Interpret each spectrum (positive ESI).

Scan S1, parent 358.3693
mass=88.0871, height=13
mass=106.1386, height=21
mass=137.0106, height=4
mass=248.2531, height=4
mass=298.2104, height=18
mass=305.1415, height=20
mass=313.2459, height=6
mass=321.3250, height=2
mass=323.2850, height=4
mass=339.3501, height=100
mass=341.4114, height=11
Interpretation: Best ion formula, uncertain: C22H48NO2+. Observed at 27.9 min.

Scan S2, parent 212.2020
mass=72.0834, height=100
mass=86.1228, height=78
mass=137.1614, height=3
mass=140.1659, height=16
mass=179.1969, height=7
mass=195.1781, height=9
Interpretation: Best ion formula, uncertain: C13H26NO+. Much of the strong signal is not assigned to this ion. Observed at 28.2 min.

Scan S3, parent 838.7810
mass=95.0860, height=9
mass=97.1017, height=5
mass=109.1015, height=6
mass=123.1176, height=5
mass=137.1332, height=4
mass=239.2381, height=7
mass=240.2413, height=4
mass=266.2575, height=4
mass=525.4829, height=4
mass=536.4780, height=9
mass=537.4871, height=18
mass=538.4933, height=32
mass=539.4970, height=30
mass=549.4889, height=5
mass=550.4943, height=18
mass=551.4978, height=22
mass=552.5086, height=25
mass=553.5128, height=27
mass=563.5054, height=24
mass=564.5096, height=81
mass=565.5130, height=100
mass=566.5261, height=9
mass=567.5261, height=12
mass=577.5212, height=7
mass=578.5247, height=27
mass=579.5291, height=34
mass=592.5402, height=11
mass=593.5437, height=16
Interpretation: Best ion formula, uncertain: C52H102NO6+. The selected precursor is its M+2 isotope peak. Observed at 28.1 min.

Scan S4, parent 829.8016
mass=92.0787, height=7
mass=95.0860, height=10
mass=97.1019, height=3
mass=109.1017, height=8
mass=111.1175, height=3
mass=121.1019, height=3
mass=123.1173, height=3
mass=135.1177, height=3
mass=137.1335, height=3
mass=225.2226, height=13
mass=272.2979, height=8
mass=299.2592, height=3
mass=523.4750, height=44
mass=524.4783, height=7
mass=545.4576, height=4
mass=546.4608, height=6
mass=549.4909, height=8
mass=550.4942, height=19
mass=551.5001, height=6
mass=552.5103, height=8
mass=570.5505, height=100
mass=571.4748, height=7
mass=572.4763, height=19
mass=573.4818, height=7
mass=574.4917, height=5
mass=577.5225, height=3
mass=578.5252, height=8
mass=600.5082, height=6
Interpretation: Fragments with one fitting formula: 109.1017 C8H13+, 95.0860 C7H11+. Observed at 27.9 min.

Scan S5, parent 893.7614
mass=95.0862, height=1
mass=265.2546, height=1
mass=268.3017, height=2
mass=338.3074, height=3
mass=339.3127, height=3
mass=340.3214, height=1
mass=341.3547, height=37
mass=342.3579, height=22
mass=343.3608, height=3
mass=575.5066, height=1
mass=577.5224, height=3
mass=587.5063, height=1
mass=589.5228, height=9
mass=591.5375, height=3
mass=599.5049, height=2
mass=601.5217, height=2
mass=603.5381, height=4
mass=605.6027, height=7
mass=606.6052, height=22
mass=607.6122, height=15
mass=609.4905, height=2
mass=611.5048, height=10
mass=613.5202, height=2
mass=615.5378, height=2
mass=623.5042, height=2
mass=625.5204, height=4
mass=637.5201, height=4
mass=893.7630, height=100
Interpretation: Best ion formula, uncertain: C56H102NaO6+. Observed at 28.2 min.

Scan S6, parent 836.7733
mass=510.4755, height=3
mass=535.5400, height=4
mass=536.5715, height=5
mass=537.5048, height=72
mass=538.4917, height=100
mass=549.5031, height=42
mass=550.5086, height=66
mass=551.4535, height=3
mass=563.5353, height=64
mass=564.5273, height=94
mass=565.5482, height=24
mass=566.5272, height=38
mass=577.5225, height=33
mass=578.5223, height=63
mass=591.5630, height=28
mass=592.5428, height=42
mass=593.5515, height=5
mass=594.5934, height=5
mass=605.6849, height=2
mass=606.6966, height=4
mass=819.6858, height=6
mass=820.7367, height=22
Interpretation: Best ion formula, uncertain: C52H102NO6+. Observed at 27.9 min.

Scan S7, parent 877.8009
mass=550.6316, height=6 (C38H80N+)
mass=551.4763, height=12
mass=552.5604, height=20
mass=553.5875, height=9
mass=571.6301, height=5
mass=575.4916, height=25
mass=576.5386, height=45 (C37H70NO3+)
mass=577.5483, height=66
mass=578.5541, height=100 (C37H72NO3+)
mass=579.5986, height=69
mass=580.5932, height=45
mass=582.7288, height=9
mass=589.5999, height=11
mass=591.6432, height=20
mass=601.6816, height=8
mass=602.6334, height=12
mass=603.5603, height=57 (C36H75O6+)
mass=604.6404, height=75 (C41H82NO+)
mass=605.6235, height=25
mass=606.5435, height=18
mass=607.6775, height=7 (C42H87O+)
mass=631.6301, height=5
mass=745.6896, height=6 (C52H89O2+)
mass=787.5553, height=5
mass=819.5850, height=6
mass=842.7919, height=13
mass=859.7979, height=9
mass=860.7905, height=77
Interpretation: Best ion formula, uncertain: C54H105N2O6+. A better scan would help confirm this. (p = 0.72). Observed at 28.1 min.

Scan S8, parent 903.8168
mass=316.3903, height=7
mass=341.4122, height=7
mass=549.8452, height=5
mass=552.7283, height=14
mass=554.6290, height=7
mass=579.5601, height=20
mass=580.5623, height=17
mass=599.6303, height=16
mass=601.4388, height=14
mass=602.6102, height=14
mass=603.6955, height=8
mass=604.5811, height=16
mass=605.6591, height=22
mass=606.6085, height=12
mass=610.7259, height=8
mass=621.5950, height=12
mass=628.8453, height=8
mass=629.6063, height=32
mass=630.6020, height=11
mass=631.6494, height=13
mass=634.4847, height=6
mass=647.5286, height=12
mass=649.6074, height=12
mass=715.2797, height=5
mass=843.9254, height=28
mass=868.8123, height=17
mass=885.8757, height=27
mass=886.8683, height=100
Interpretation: Best ion formula, uncertain: C56H107N2O6+. This ion alone may not settle the call. Observed at 28.1 min.

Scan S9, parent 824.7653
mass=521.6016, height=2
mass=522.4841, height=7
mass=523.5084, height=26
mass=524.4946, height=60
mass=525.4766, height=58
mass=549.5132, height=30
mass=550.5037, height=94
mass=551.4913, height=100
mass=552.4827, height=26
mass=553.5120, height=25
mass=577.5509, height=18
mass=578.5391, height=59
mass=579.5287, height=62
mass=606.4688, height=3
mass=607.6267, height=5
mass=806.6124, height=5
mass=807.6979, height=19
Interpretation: Best ion formula, uncertain: C51H100NO6+. The selected precursor is its M+2 isotope peak. Observed at 27.8 min.

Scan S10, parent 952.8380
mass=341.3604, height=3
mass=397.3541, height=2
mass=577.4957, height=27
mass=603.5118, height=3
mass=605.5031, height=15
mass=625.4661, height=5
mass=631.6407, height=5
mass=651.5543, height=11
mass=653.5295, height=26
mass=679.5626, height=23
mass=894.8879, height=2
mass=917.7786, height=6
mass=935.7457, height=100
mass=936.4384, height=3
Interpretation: Ion formula C61H110NO6+; adduct and structure open. A better scan would help confirm this. Much of the strong signal is not assigned to this ion. Observed at 28.1 min.

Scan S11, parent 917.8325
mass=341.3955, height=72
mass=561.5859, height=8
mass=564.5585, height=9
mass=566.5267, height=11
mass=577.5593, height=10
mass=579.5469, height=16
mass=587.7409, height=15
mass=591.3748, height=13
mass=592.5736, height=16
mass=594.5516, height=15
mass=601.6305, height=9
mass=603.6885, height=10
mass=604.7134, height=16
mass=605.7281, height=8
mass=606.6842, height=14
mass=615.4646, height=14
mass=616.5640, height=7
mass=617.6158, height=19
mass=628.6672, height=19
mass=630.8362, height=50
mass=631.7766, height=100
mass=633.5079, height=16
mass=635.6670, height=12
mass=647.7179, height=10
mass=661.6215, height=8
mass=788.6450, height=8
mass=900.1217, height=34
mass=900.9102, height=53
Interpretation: Best ion formula, uncertain: C57H109N2O6+. This ion alone may not settle the call. Observed at 28.2 min.

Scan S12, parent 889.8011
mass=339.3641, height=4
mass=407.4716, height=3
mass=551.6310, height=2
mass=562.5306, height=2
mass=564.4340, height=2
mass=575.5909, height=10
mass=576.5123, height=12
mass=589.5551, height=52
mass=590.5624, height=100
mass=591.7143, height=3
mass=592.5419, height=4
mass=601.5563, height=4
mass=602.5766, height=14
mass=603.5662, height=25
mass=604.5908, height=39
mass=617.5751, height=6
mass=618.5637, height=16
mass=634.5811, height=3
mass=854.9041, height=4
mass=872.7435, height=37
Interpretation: Best ion formula, uncertain: C55H105N2O6+. This ion alone may not settle the call. Observed at 28.0 min.

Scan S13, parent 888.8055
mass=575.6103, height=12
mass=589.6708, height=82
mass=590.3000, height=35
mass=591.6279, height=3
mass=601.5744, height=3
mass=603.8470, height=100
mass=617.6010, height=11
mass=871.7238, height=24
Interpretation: Best ion formula, uncertain: C56H106NO6+. Much of the strong signal is not assigned to this ion. Observed at 28.0 min.

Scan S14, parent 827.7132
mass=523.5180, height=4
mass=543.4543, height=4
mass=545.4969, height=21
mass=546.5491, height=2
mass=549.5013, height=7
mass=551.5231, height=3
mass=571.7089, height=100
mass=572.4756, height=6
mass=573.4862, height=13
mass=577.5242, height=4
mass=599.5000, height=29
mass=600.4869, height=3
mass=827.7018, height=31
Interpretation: Best ion formula, uncertain: C51H96NaO6+. A better scan would help confirm this. Observed at 27.9 min.

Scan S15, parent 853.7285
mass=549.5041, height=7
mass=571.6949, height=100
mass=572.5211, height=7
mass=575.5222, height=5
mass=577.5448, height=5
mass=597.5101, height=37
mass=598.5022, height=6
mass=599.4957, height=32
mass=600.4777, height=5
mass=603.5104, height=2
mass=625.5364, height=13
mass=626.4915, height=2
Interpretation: Ion formula C53H98NaO6+; adduct and structure open. A better scan would help confirm this. Observed at 27.9 min.

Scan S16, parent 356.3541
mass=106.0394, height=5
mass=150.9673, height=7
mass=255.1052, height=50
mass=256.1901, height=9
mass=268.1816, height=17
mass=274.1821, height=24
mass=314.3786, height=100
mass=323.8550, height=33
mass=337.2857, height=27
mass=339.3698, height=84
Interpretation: Best ion formula, uncertain: C22H46NO2+. Observed at 28.1 min.

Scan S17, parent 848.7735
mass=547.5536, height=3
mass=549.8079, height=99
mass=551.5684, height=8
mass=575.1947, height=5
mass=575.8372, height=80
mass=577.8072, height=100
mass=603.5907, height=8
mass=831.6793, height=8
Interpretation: Best ion formula, uncertain: C53H102NO6+. Much of the strong signal is not assigned to this ion. Observed at 27.9 min.

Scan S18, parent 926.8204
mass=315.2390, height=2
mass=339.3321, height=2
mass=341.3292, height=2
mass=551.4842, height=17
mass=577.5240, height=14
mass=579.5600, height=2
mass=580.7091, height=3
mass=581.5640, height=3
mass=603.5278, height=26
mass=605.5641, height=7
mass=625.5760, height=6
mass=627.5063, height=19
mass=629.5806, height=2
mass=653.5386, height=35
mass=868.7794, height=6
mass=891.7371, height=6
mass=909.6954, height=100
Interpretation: Best ion formula, uncertain: C59H108NO6+. Much of the strong signal is not assigned to this ion. Observed at 28.1 min.

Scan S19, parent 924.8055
mass=293.2710, height=4
mass=311.2650, height=6
mass=579.5903, height=100 (C42H75+)
mass=580.2455, height=4
mass=623.5754, height=16
mass=651.5972, height=15 (C41H79O5+)
mass=907.7959, height=30
Interpretation: Likely formula C59H102O6 ([M+NH4]+, ion C59H106NO6+). Class: Glycerolipids. A better scan would help confirm this. (p = 0.92). Observed at 28.0 min.

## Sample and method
Organism or sample type: Homo sapiens
Instrument: LTQ Orbitrap Velos
Preparation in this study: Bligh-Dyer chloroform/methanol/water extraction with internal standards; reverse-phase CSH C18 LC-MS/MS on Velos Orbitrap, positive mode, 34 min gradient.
Time: 48 h
Material: cells
Strain: HEK293T
Treatment: viral protein NSP5 plasmid
Dataset: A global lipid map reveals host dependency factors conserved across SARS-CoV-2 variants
